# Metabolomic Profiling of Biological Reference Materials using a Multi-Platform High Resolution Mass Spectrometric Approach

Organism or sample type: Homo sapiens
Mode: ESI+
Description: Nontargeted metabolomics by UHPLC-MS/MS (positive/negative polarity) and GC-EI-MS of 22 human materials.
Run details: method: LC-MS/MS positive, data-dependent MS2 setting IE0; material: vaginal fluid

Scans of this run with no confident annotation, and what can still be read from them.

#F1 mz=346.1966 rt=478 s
72.081 : 62 C4H10N+
84.044 : 4
102.055 : 7 C4H8NO2+
118.086 : 100 C5H12NO2+
183.113 : 69 C9H15N2O2+
201.123 : 92 C9H17N2O3+
211.108 : 25 C10H15N2O3+
217.154 : 6 C10H21N2O3+
229.118 : 26 C10H17N2O4+
247.128 : 6 C10H19N2O5+
[M+H]+ of C15H27N3O6; a weak lead is Glu-Val-Val, CC(C)C(NC(=O)C(NC(=O)C(N)CCC(=O)O)C(C)C)C(=O)O or something close to it.
Chance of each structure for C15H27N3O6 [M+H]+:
- Glu-Val-Val, CC(C)C(NC(=O)C(NC(=O)C(N)CCC(=O)O)C(C)C)C(=O)O: 0.59
- not listed: 0.41

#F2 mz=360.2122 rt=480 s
86.096 : 100 C5H12N+
199.180 : 83 C11H23N2O+
227.175 : 26 C12H23N2O2+
247.129 : 15 C10H19N2O5+
Ion C16H30N3O6+, likely [M+H]+ of C16H29N3O6; structure open.
Chance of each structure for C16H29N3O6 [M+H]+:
- Ile-Ile-Asp, CCC(C)C(N)C(=O)NC(C(=O)NC(CC(=O)O)C(=O)O)C(C)CC: 0.11
- Ile-Leu-Asp, CCC(C)C(N)C(=O)NC(CC(C)C)C(=O)NC(CC(=O)O)C(=O)O: 0.09
- Leu-Ile-Asp, CCC(C)C(NC(=O)C(N)CC(C)C)C(=O)NC(CC(=O)O)C(=O)O: 0.08
- Leu-Leu-Asp, CC(C)CC(N)C(=O)NC(CC(C)C)C(=O)NC(CC(=O)O)C(=O)O: 0.06
- not listed: 0.66

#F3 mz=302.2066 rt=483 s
72.081 : 28 C4H10N+
86.096 : 100 C5H12N+
155.043 : 7
185.165 : 87 C10H21N2O+
189.123 : 22 C8H17N2O3+
199.180 : 35 C11H23N2O+
213.160 : 33 C11H21N2O2+
227.175 : 11 C12H23N2O2+
[M+H]+ of C14H27N3O4; a weak lead is Ile-Val-Ala, CCC(C)C(N)C(=O)NC(C(=O)NC(C)C(=O)O)C(C)C or something close to it.
Chance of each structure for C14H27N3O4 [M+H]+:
- Ile-Val-Ala, CCC(C)C(N)C(=O)NC(C(=O)NC(C)C(=O)O)C(C)C: 0.24
- Val-Ile-Ala, CCC(C)C(NC(=O)C(N)C(C)C)C(=O)NC(C)C(=O)O: 0.04
- Leu-Val-Ala, CC(C)CC(N)C(=O)NC(C(=O)NC(C)C(=O)O)C(C)C: 0.03
- not listed: 0.69

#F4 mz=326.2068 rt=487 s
70.065 : 46 C4H8N+
86.096 : 12 C5H12N+
116.071 : 9 C5H10NO2+
126.055 : 3
183.149 : 40 C10H19N2O+
211.144 : 48 C11H19N2O2+
213.123 : 100 C10H17N2O3+
326.207 : 14 C16H28N3O4+ (precursor)
[M+H]+ of C16H27N3O4; a weak lead is Ile-Pro-Pro, CCC(C)C(N)C(=O)N1CCCC1C(=O)N1CCCC1C(=O)O or something close to it.
Chance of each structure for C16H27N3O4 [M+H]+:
- Ile-Pro-Pro, CCC(C)C(N)C(=O)N1CCCC1C(=O)N1CCCC1C(=O)O: 0.56
- Leu-Pro-Pro, CC(C)CC(N)C(=O)N1CCCC1C(=O)N1CCCC1C(=O)O: 0.13
- not listed: 0.31

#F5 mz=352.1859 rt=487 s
72.081 : 13 C4H10N+
86.096 : 32 C5H12N+
113.071 : 10 C5H9N2O+
136.076 : 100 C8H10NO+
143.118 : 37 C7H15N2O+
171.113 : 17 C8H15N2O2+
189.123 : 17 C8H17N2O3+
221.059 : 11
249.159 : 80 C14H21N2O2+
277.155 : 16 C15H21N2O3+
[M+H]+ of C17H25N3O5; a weak lead is Tyr-Leu-Gly, CC(C)CC(NC(=O)C(N)Cc1ccc(O)cc1)C(=O)NCC(=O)O or something close to it.
Chance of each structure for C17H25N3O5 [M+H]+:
- Tyr-Leu-Gly, CC(C)CC(NC(=O)C(N)Cc1ccc(O)cc1)C(=O)NCC(=O)O: 0.40
- Tyr-Ile-Gly, CCC(C)C(NC(=O)C(N)Cc1ccc(O)cc1)C(=O)NCC(=O)O: 0.11
- not listed: 0.49

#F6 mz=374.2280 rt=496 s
86.096 : 100 C5H12N+
148.060 : 16 C5H10NO4+
199.180 : 84 C11H23N2O+
227.175 : 40 C12H23N2O2+
261.144 : 33 C11H21N2O5+
[M+H]+ of C17H31N3O6; a weak lead is Ile-Leu-Glu, CCC(C)C(N)C(=O)NC(CC(C)C)C(=O)NC(CCC(=O)O)C(=O)O or something close to it.
Chance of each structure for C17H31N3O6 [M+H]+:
- Ile-Ile-Glu, CCC(C)C(N)C(=O)NC(C(=O)NC(CCC(=O)O)C(=O)O)C(C)CC: 0.06
- Leu-Leu-Glu, CC(C)CC(N)C(=O)NC(CC(C)C)C(=O)NC(CCC(=O)O)C(=O)O: 0.06
- Ile-Leu-Glu, CCC(C)C(N)C(=O)NC(CC(C)C)C(=O)NC(CCC(=O)O)C(=O)O: 0.05
- not listed: 0.83

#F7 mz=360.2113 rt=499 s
70.065 : 26 C4H8N+
72.081 : 67 C4H10N+
86.096 : 27 C5H12N+
158.092 : 32 C6H12N3O2+
158.118 : 57 C8H16NO2+
162.076 : 88 C6H12NO4+
171.149 : 100 C9H19N2O+
175.119 : 72
199.144 : 37 C10H19N2O2+
261.144 : 22 C11H21N2O5+
[M+H]+ of C16H29N3O6; a weak lead is Val-Ile-Glu, CCC(C)C(NC(=O)C(N)C(C)C)C(=O)NC(CCC(=O)O)C(=O)O or something close to it.

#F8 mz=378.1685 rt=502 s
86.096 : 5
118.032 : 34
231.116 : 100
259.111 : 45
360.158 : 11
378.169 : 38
Formula candidates: C15H28N3O6S+, score 0.28. Mass differences fit H2O to 360.158.
